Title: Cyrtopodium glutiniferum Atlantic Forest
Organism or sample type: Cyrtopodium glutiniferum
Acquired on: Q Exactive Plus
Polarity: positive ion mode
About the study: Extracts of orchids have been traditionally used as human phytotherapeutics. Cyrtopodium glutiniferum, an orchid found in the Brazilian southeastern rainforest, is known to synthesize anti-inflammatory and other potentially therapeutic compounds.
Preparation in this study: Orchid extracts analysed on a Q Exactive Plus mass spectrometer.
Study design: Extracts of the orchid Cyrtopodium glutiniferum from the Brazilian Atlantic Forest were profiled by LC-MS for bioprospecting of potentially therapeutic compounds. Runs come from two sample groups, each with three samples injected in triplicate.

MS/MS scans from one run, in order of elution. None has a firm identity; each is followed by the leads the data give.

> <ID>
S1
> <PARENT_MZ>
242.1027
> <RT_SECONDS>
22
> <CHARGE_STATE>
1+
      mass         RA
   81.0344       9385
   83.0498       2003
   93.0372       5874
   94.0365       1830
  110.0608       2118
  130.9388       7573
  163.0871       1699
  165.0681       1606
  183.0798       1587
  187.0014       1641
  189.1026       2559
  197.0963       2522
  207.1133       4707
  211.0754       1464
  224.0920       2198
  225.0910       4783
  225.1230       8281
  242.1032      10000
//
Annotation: Tentatively O=C(O)CCCC(NCc1ccco1)C(=O)O or a related isomer (C11H15NO5, [M+H]+). Much of the strong signal is not assigned to this ion.

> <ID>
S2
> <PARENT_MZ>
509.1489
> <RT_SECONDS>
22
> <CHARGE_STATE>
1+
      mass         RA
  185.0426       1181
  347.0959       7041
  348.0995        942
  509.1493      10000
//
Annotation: C18H30NaO15+; most likely C18H30O15 as [M+Na]+. No structure assigned. Class: Organooxygen compounds. Estimated probability 0.85.
Assigned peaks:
- 509.1493 C18H30NaO15+ precursor
- 347.0959 C12H20NaO10+ loss of C6H10O5
- 185.0426 C6H10NaO5+

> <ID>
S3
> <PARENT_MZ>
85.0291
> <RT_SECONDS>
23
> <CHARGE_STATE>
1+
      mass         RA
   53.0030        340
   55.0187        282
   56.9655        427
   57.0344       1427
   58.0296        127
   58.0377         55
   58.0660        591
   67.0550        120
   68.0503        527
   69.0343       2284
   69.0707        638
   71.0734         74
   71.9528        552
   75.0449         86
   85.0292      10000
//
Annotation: Ion formula probably C4H5O2+.
